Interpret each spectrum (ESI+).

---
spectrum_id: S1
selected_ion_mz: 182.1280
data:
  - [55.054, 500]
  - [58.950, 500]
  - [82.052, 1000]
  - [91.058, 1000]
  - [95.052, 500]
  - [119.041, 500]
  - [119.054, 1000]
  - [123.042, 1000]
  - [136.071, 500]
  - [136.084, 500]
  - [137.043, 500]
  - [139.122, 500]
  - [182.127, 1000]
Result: Ion formula probably C9H16N3O+. The call may need more than this one scan. Some main peaks are unassigned, so the spectrum may be mixed. The spectrum may be mixed. Observed at 3.4 min.

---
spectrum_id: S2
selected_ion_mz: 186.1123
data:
  - [41.035, 500]
  - [70.029, 500, "C3H4NO+ loss of C6H12O2"]
  - [86.096, 1000, "C5H12N+ loss of C4H4O3"]
  - [86.102, 500]
  - [141.071, 500]
Result: Ion formula probably C9H16NO3+. Observed at 3.4 min.

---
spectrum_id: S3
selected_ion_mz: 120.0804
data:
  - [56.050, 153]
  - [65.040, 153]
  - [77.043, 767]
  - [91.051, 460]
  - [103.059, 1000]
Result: Ion formula C8H10N+; adduct and structure open. This scan alone may not settle the call. Some main peaks are unassigned, so the spectrum may be mixed. Observed at 3.4 min.

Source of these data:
Organism: Homo sapiens
Acquired on: ABI Sciex 6600 TripleTOF
Study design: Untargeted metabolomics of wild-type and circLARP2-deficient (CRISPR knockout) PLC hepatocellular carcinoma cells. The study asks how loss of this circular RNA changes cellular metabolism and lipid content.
Genotype: circLARP2 knockout
Strain: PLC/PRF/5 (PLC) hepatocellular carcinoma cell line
Material: Cultured cells
Sample: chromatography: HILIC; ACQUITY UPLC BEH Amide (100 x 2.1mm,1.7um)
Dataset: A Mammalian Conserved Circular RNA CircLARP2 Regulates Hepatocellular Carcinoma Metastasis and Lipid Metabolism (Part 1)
